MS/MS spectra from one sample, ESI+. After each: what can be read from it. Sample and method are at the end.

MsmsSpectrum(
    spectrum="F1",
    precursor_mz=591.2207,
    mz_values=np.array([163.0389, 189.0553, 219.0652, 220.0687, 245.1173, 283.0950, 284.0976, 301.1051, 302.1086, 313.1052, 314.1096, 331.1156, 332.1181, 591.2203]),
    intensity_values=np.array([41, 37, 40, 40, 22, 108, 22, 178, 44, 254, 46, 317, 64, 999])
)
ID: C31H36NaO10+; most likely C31H36O10 as [M+Na]+. No structure assigned. Eluted at 389 s.
Peak formulas, by exact mass: 163.0389 C9H7O3+; 189.0553 C11H9O3+; 219.0652 C12H11O4+; 245.1173 C15H17O3+; 301.1051 C15H18NaO5+; 313.1052 C16H18NaO5+; 331.1156 C16H20NaO6+; 591.2203 precursor

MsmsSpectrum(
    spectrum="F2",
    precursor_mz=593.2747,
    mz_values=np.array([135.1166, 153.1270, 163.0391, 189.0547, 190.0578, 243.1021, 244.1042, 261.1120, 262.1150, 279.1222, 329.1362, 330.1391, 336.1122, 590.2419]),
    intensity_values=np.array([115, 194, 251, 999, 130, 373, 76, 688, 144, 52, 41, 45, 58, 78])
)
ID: Best ion formula, uncertain: C34H41O9+. Eluted at 430 s.
Peak formulas, by exact mass: 135.1166 C10H15+; 153.1270 C10H17O+; 163.0391 C9H7O3+; 189.0547 C11H9O3+; 243.1021 C15H15O3+; 261.1120 C15H17O4+; 279.1222 C15H19O5+

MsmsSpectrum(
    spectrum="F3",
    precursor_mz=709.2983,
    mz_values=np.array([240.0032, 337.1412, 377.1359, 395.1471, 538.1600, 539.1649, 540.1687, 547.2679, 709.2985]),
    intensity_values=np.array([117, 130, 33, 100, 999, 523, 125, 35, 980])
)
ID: C40H46NaO10+; most likely C40H46O10 as [M+Na]+. No structure assigned. Eluted at 465 s.
Peak formulas, by exact mass: 337.1412 C19H22NaO4+; 538.1600 C30H27NaO8+•; 709.2985 precursor
Ranked candidates for C40H46O10 [M+Na]+: CC(=CCOc1c2c(cc3occc13)OC1(C=C2)OC(CCC(C)=CCOc2ccc3ccc(=O)oc3c2)C(C)(C)O1)CCC(O)C(C)(C)O (in silico) 0.11; not listed 0.89

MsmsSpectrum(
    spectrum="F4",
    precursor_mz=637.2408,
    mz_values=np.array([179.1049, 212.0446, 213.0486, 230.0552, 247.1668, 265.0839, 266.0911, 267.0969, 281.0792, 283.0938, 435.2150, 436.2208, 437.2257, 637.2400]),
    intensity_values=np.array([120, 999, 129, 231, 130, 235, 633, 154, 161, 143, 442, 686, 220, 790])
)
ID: Best ion formula, uncertain: C36H38NaO9+. Eluted at 468 s.
Peak formulas, by exact mass: 179.1049 C9H16NaO2+; 212.0446 C11H9NaO3+•; 230.0552 C11H11NaO4+•; 247.1668 C14H24NaO2+; 265.0839 C15H14NaO3+; 266.0911 C15H15NaO3+•; 281.0792 C15H14NaO4+; 283.0938 C15H16NaO4+; 637.2400 precursor

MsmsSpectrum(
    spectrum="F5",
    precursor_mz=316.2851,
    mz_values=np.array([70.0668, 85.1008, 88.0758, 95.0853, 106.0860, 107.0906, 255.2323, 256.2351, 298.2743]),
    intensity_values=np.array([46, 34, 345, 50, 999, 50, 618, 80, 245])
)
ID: [M+H]+ of C18H37NO3; probably N,N-bis(2-hydroxyethyl)tetradecanamide, CCCCCCCCCCCCCC(=O)N(CCO)CCO or a near isomer. Likely class: Fatty Acyls. Eluted at 426 s.
Peak formulas, by exact mass: 88.0758 C4H10NO+; 95.0853 C7H11+; 106.0860 C4H12NO2+; 255.2323 C16H31O2+; 298.2743 C18H36NO2+
Ranked candidates for C18H37NO3 [M+H]+: N,N-bis(2-hydroxyethyl)tetradecanamide, CCCCCCCCCCCCCC(=O)N(CCO)CCO 0.72; not listed 0.28

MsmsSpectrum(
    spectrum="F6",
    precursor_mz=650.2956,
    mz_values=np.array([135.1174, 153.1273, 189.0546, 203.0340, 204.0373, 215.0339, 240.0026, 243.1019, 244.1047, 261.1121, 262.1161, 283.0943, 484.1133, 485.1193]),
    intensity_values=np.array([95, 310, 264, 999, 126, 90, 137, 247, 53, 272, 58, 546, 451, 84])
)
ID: C36H44NO10+; most likely C36H40O10 as [M+NH4]+. No structure assigned. Eluted at 424 s.
Peak formulas, by exact mass: 135.1174 C10H15+; 153.1273 C10H17O+; 189.0546 C11H9O3+; 203.0340 C11H7O4+; 215.0339 C12H7O4+; 243.1019 C15H15O3+; 261.1121 C15H17O4+

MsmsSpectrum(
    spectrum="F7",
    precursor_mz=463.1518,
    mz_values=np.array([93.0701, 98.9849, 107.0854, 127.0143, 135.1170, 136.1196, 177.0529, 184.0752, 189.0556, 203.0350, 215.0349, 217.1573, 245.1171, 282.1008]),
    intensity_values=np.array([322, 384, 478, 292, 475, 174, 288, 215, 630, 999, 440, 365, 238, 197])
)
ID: Small ions: 135.1170 C10H15+, 107.0854 C8H11+, 93.0701 C7H9+. Eluted at 391 s.

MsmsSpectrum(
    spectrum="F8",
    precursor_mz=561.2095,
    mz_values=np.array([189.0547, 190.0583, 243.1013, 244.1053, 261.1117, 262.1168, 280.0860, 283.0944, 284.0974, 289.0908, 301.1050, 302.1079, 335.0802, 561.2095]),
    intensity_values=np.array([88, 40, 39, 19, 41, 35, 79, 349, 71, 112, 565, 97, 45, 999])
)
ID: C30H34NaO9+; most likely C30H34O9 as [M+Na]+. No structure assigned. Eluted at 375 s.
Peak formulas, by exact mass: 189.0547 C11H9O3+; 243.1013 C15H15O3+; 261.1117 C15H17O4+; 280.0860 C19H13NaO+•; 283.0944 C15H16NaO4+; 289.0908 C12H17O8+; 301.1050 C15H18NaO5+; 561.2095 precursor
Ranked candidates for C30H34O9 [M+Na]+: COc1ccc2c(c1CC(O)C(C)(C)O)OC1(C=C2)OC(Cc2c(OC)ccc3ccc(=O)oc23)C(C)(C)O1 0.22; COc1ccc2ccc(=O)oc2c1CC(OC(Cc1c(OC)ccc2ccc(=O)oc12)C(C)(C)O)C(C)(C)O (in silico) 0.07; C=C(C(=O)OC1CC(=O)C(C2OC(=O)C(=C)C2CCC(C)=O)=C1C)C(C=C1C(=O)C=CC1(C)O)CCC(C)=O 0.06; not listed 0.65

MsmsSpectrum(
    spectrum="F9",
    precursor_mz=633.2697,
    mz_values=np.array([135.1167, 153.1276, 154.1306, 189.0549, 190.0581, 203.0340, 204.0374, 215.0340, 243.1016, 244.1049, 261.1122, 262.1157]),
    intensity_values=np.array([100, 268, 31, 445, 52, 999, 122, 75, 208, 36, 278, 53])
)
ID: Best ion formula, uncertain: C36H41O10+. Eluted at 422 s.
Peak formulas, by exact mass: 135.1167 C10H15+; 153.1276 C10H17O+; 189.0549 C11H9O3+; 203.0340 C11H7O4+; 215.0340 C12H7O4+; 243.1016 C15H15O3+; 261.1122 C15H17O4+
Ranked candidates for C36H40O10 [M+H]+: COc1ccc2ccc(=O)oc2c1CC(O)C(C)(C)OC(CCC(C)=CCOc1c2ccoc2cc2oc(=O)ccc12)C(C)(C)O (in silico) 0.13; not listed 0.87

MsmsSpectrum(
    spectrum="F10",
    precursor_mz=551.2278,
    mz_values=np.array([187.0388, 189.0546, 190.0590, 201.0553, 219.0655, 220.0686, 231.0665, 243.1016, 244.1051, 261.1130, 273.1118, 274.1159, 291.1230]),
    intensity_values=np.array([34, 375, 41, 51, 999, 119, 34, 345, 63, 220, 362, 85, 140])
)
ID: Best ion formula, uncertain: C31H35O9+. Eluted at 428 s.
Peak formulas, by exact mass: 189.0546 C11H9O3+; 201.0553 C12H9O3+; 219.0655 C12H11O4+; 243.1016 C15H15O3+; 273.1118 C16H17O4+; 291.1230 C16H19O5+

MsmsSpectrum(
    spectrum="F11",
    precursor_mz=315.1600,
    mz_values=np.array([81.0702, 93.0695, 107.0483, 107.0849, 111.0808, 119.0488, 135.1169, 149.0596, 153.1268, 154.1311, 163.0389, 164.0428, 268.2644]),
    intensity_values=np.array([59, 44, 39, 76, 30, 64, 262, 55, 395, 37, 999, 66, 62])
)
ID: C19H23O4+; most likely C19H22O4 as [M+H]+. No structure assigned. Eluted at 394 s.
Peak formulas, by exact mass: 81.0702 C6H9+; 93.0695 C7H9+; 107.0849 C8H11+; 119.0488 C8H7O+; 135.1169 C10H15+; 149.0596 C9H9O2+; 153.1268 C10H17O+; 163.0389 C9H7O3+
Ranked candidates: CC(=CCOc1ccc2ccc(=O)oc2c1)CCC1OC1(C)C as [M+H]+ 0.06; Marmin, CC(=CCOc1ccc2ccc(=O)oc2c1)CCC(O)C(C)(C)O as [M+H-H2O]+ 0.06; C=C(C)C(O)CCC(C)=CCOc1ccc2ccc(=O)oc2c1 as [M+H]+ 0.06; 7-(8-hydroxy-3,7-dimethylocta-2,6-dienoxy)chromen-2-one, CC(=CCCC(C)=CCOc1ccc2ccc(=O)oc2c1)CO as [M+H]+ 0.03; not listed 0.79

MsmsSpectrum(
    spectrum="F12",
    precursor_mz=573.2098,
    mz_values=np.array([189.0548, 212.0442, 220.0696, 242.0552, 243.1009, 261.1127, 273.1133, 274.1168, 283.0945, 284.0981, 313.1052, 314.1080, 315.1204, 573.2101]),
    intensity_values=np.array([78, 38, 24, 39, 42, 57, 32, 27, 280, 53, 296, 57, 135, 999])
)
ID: Best ion formula, uncertain: C31H34NaO9+. Another ion of the same compound would help confirm this. Eluted at 427 s.
Peak formulas, by exact mass: 189.0548 C11H9O3+; 212.0442 C11H9NaO3+•; 242.0552 C12H11NaO4+•; 243.1009 C15H15O3+; 261.1127 C15H17O4+; 283.0945 C15H16NaO4+; 313.1052 C16H18NaO5+; 315.1204 C16H20NaO5+; 573.2101 precursor

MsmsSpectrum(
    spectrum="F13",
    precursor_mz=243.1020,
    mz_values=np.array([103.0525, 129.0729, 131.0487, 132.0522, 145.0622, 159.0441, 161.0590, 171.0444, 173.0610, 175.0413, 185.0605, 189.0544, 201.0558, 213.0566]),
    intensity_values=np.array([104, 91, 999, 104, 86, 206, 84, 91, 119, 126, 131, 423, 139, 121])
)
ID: Best ion formula, uncertain: C15H15O3+. This spectrum alone may not be enough to confirm it. Eluted at 452 s.
Peak formulas, by exact mass: 131.0487 C9H7O+; 159.0441 C10H7O2+; 161.0590 C10H9O2+; 171.0444 C11H7O2+; 185.0605 C12H9O2+; 189.0544 C11H9O3+

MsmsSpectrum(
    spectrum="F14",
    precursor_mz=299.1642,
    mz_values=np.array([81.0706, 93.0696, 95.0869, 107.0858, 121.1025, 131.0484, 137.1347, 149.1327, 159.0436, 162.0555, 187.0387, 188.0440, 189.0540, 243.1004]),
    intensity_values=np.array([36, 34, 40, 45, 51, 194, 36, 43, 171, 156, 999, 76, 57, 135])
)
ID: C19H23O3+; most likely C19H22O3 as [M+H]+. No structure assigned. Eluted at 427 s.
Peak formulas, by exact mass: 107.0858 C8H11+; 131.0484 C9H7O+; 149.1327 C11H17+; 159.0436 C10H7O2+; 187.0387 C11H7O3+; 189.0540 C11H9O3+
Ranked candidates for C19H22O3 [M+H]+: 7-hydroxy-6,8-bis(3-methylbut-2-enyl)chromen-2-one, CC(C)=CCc1cc2ccc(=O)oc2c(CC=C(C)C)c1O 0.14; not listed 0.86

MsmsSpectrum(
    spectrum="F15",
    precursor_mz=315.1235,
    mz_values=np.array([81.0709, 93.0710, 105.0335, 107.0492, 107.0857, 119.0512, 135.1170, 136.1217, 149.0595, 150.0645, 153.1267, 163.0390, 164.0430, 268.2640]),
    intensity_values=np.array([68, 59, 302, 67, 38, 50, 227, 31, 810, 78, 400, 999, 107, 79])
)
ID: C18H19O5+; most likely C18H18O5 as [M+H]+. No structure assigned. Eluted at 393 s.
Peak formulas, by exact mass: 105.0335 C7H5O+; 107.0492 C7H7O+; 135.1170 C10H15+; 149.0595 C9H9O2+; 163.0390 C9H7O3+
Ranked candidates for C18H18O5 [M+H]+: Diethylene glycol dibenzoate, O=C(OCCOCCOC(=O)c1ccccc1)c1ccccc1 0.10; not listed 0.90

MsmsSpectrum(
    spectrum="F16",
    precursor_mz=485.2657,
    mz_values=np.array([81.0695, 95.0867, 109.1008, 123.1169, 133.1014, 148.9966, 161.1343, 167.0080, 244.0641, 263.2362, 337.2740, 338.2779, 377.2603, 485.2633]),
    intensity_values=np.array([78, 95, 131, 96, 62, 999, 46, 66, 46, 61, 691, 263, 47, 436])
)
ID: [M+Na]+ of C23H43O7P; a weak lead is CCCCCC=CCC=CCCCCCCCC(=O)OCC(O)COP(=O)(O)OCC or something close to it. Eluted at 448 s.
Peak formulas, by exact mass: 81.0695 C6H9+; 109.1008 C8H13+; 123.1169 C9H15+; 133.1014 C10H13+; 148.9966 C2H7NaO4P+; 167.0080 C2H9NaO5P+; 263.2362 C18H31O+; 337.2740 C21H37O3+; 485.2633 precursor
Ranked candidates for C23H43O7P [M+Na]+: CCCCCC=CCC=CCCCCCCCC(=O)OCC(O)COP(=O)(O)OCC 0.35; CCCCCC=CCC=CCCCCCCCC(=O)OCC(O)COP(=O)(OC)OC (in silico) 0.07; not listed 0.58

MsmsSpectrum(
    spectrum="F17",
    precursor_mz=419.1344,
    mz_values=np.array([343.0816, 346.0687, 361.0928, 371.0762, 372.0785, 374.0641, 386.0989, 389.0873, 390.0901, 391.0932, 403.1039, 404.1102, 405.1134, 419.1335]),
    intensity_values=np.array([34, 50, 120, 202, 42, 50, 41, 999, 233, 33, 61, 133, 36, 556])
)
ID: [M+H]+ of C21H22O9; a weak lead is 7-Hydroxy-3,3',4',5,6,8-hexamethoxyflavone, COc1ccc(-c2oc3c(OC)c(O)c(OC)c(OC)c3c(=O)c2OC)cc1OC or something close to it. Eluted at 389 s.
Peak formulas, by exact mass: 361.0928 C18H17O8+; 371.0762 C19H15O8+; 389.0873 C19H17O9+; 404.1102 C20H20O9+•; 419.1335 precursor
Ranked candidates for C21H22O9 [M+H]+: COc1ccc(-c2oc3c(OC)c(OC)c(OC)c(O)c3c(=O)c2OC)cc1OC 0.30; Natsudaidain, COc1ccc(-c2oc3c(OC)c(OC)c(OC)c(OC)c3c(=O)c2O)cc1OC 0.07; 7-Hydroxy-3,3',4',5,6,8-hexamethoxyflavone, COc1ccc(-c2oc3c(OC)c(O)c(OC)c(OC)c3c(=O)c2OC)cc1OC 0.05; Gardenin A, COc1cc(-c2cc(=O)c3c(O)c(OC)c(OC)c(OC)c3o2)cc(OC)c1OC 0.03; not listed 0.55

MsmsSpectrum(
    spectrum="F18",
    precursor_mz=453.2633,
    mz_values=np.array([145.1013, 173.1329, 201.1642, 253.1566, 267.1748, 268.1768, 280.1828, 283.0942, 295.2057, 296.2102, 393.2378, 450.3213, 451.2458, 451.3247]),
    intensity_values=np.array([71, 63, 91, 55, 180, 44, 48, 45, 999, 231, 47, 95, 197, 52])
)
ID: Best ion formula, uncertain: C28H37O5+. A better scan would help confirm this. Eluted at 454 s.
Peak formulas, by exact mass: 145.1013 C11H13+; 173.1329 C13H17+; 201.1642 C15H21+; 267.1748 C19H23O+; 295.2057 C21H27O+

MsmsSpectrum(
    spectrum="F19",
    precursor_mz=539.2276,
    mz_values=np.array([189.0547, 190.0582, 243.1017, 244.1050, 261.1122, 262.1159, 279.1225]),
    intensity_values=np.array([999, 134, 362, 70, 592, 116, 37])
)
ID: Best ion formula, uncertain: C30H35O9+. Eluted at 375 s.
Peak formulas, by exact mass: 189.0547 C11H9O3+; 243.1017 C15H15O3+; 261.1122 C15H17O4+
Ranked candidates for C30H34O9 [M+H]+: COc1ccc2ccc(=O)oc2c1CC(OC(Cc1c(OC)ccc2ccc(=O)oc12)C(C)(C)O)C(C)(C)O (in silico) 0.11; COc1ccc2c(c1CC(O)C(C)(C)O)OC1(C=C2)OC(Cc2c(OC)ccc3ccc(=O)oc23)C(C)(C)O1 0.06; not listed 0.83

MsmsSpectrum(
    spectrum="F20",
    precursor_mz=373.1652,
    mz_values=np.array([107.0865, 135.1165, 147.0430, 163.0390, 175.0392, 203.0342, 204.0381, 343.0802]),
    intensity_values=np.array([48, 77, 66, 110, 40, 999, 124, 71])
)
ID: Likely 6',7'-Dihydroxybergamottin, CC(=CCOc1c2ccoc2cc2oc(=O)ccc12)CCC(O)C(C)(C)O (C21H24O6, [M+H]+). Likely class: Coumarins and derivatives. Eluted at 423 s.
Peak formulas, by exact mass: 135.1165 C10H15+; 147.0430 C9H7O2+; 163.0390 C9H7O3+; 175.0392 C10H7O3+; 203.0342 C11H7O4+
Ranked candidates for C21H24O6 [M+H]+: 6',7'-Dihydroxybergamottin, CC(=CCOc1c2ccoc2cc2oc(=O)ccc12)CCC(O)C(C)(C)O 0.71; CC(=CCOc1c2occc2cc2ccc(=O)oc12)CCC(O)C(C)(C)O 0.03; CC(=CCOc1cc(=O)oc2cc3occc3cc12)CCC(O)C(C)(C)O 0.03; not listed 0.23

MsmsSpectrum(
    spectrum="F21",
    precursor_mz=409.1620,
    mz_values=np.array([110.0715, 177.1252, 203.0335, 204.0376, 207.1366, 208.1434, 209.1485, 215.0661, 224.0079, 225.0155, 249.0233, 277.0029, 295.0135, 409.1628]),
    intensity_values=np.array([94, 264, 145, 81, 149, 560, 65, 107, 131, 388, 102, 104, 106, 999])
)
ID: Ion formula C22H26NaO6+; adduct and structure open. Eluted at 378 s.

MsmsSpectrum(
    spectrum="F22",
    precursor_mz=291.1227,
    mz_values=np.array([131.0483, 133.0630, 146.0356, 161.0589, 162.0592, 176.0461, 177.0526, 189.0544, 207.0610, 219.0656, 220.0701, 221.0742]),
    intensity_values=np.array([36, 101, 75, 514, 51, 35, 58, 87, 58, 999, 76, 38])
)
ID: C16H19O5+; most likely C16H18O5 as [M+H]+. No structure assigned. Likely class: Coumarins and derivatives. Eluted at 439 s.
Peak formulas, by exact mass: 161.0589 C10H9O2+; 189.0544 C11H9O3+; 219.0656 C12H11O4+
Ranked candidates: Isosibiricin, COc1cc(OC)c2ccc(=O)oc2c1CC(=O)C(C)C as [M+H]+ 0.10; Sibiricin, COc1cc(OC)c2ccc(=O)oc2c1CC1OC1(C)C as [M+H]+ 0.04; Isomexoticin, COc1cc(OC)c2ccc(=O)oc2c1CC(O)C(C)(C)O as [M+H-H2O]+ 0.03; not listed 0.83

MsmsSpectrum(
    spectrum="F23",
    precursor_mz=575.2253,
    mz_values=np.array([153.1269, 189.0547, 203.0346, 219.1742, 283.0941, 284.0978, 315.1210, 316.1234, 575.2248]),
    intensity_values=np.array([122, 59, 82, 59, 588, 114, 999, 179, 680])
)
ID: Best ion formula, uncertain: C31H36NaO9+. Eluted at 411 s.
Peak formulas, by exact mass: 153.1269 C10H17O+; 189.0547 C11H9O3+; 203.0346 C11H7O4+; 219.1742 C15H23O+; 283.0941 C15H16NaO4+; 315.1210 C16H20NaO5+; 575.2248 precursor

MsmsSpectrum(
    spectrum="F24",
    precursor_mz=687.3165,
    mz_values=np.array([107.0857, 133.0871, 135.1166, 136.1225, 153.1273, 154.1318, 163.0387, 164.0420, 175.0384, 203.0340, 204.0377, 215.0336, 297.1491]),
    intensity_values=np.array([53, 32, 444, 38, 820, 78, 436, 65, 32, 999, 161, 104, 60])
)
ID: Best ion formula, uncertain: C40H47O10+. Eluted at 462 s.
Peak formulas, by exact mass: 107.0857 C8H11+; 135.1166 C10H15+; 153.1273 C10H17O+; 163.0387 C9H7O3+; 203.0340 C11H7O4+; 215.0336 C12H7O4+; 297.1491 C19H21O3+

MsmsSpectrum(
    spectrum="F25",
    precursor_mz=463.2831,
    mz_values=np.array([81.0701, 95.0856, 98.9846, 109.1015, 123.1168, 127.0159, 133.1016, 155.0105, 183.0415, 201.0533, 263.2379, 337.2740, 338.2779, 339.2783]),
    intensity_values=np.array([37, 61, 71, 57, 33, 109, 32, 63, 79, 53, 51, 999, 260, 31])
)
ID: [M+H]+ of C23H43O7P; a weak lead is CCCCCC=CCC=CCCCCCCCC(=O)OCC(O)COP(=O)(O)OCC or something close to it. Likely class: Glycerophospholipids. Eluted at 447 s.
Peak formulas, by exact mass: 95.0856 C7H11+; 98.9846 H4O4P+; 109.1015 C8H13+; 127.0159 C2H8O4P+; 155.0105 C3H8O5P+; 183.0415 C5H12O5P+; 337.2740 C21H37O3+
Ranked candidates for C23H43O7P [M+H]+: CCCCCC=CCC=CCCCCCCCC(=O)OCC(O)COP(=O)(O)OCC 0.41; CCCCCC=CCC=CCCCCCCCC(=O)OC(CO)COP(=O)(O)OCC (in silico) 0.05; not listed 0.54

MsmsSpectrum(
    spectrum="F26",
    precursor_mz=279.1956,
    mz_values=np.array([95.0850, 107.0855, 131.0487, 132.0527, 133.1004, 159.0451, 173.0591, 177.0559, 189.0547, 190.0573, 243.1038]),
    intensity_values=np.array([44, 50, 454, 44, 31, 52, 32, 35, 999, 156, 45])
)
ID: Best ion formula, uncertain: C17H27O3+. This spectrum alone may not be enough to confirm it. Much of the strong signal is not assigned to this ion. Eluted at 373 s.

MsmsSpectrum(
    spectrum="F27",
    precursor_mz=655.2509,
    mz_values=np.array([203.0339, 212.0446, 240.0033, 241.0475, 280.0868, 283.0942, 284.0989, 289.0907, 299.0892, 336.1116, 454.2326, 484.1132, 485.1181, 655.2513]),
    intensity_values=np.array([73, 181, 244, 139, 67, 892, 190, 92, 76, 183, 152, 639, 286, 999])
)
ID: C36H40NaO10+; most likely C36H40O10 as [M+Na]+. No structure assigned. Eluted at 420 s.
Peak formulas, by exact mass: 203.0339 C11H7O4+; 212.0446 C11H9NaO3+•; 241.0475 C12H10NaO4+; 283.0942 C15H16NaO4+; 289.0907 C12H17O8+; 299.0892 C15H16NaO5+; 336.1116 C22H17NaO2+•; 484.1132 C26H21NaO8+•; 655.2513 precursor
Ranked candidates for C36H40O10 [M+Na]+: COc1ccc2ccc(=O)oc2c1CC1OC2(C=Cc3c(cc4occc4c3OCC=C(C)CCC(O)C(C)(C)O)O2)OC1(C)C (in silico) 0.15; not listed 0.85

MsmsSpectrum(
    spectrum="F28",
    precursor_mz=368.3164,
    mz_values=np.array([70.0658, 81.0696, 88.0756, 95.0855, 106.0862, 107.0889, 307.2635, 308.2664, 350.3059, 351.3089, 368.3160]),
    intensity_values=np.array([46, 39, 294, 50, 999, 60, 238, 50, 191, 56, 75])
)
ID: A weak lead: FA 18:2 amide of diethanolamine, C22H41NO3, [M+H]+. Eluted at 455 s.
Peak formulas, by exact mass: 70.0658 C4H8N+; 88.0756 C4H10NO+; 95.0855 C7H11+; 106.0862 C4H12NO2+; 307.2635 C20H35O2+; 350.3059 C22H40NO2+; 368.3160 precursor

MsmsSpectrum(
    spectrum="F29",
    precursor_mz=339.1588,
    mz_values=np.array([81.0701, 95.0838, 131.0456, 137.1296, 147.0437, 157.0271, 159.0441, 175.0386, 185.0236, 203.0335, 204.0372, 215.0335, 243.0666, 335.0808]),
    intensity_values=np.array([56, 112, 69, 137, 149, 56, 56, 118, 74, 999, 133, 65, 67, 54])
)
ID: [M+H]+ of C21H22O4; probably 8-geranyloxypsoralen, CC(C)=CCCC(C)=CCOc1c2occc2cc2ccc(=O)oc12 or a near isomer. Likely class: Coumarins and derivatives. Eluted at 460 s.
Peak formulas, by exact mass: 81.0701 C6H9+; 147.0437 C9H7O2+; 159.0441 C10H7O2+; 175.0386 C10H7O3+; 203.0335 C11H7O4+; 215.0335 C12H7O4+
Ranked candidates for C21H22O4 [M+H]+: 8-geranyloxypsoralen, CC(C)=CCCC(C)=CCOc1c2occc2cc2ccc(=O)oc12 0.26; CC1=C(COc2c3occc3cc3ccc(=O)oc23)CC(C)(C)CC1 0.08; not listed 0.66

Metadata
Source given for the study: food metagenome
Instrument: maXis
Extract: ethanol
Method: dilution 1x
Study: GFOP - Food - Plate16 fruit/veg
Keywords: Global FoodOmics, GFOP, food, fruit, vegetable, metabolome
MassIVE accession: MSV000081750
